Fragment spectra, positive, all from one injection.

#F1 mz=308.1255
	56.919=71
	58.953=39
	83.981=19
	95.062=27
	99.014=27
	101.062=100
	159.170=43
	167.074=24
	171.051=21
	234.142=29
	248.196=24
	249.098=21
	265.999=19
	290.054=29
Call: Best ion formula, uncertain: C17H19NNaO3+. Another ion of the same compound would help confirm this. Much of the strong signal is not assigned to this ion. Retention time: 10.4 min.

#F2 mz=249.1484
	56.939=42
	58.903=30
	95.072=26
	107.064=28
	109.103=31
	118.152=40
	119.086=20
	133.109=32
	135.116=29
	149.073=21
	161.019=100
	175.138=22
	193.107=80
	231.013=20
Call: Best ion formula, uncertain: C15H21O3+. Much of the strong signal is not assigned to this ion. Retention time: 10.4 min.

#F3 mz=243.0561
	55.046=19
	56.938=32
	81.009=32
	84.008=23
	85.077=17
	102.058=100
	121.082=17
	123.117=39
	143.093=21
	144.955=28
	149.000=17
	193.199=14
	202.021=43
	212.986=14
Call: Not annotated. Retention time: 10.5 min.

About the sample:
Organism or sample type: Homo sapiens
Mass spectrometer: Orbitrap Eclipse
Material: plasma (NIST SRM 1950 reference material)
Method: MS/MS in quadrupole linear ion trap
Project: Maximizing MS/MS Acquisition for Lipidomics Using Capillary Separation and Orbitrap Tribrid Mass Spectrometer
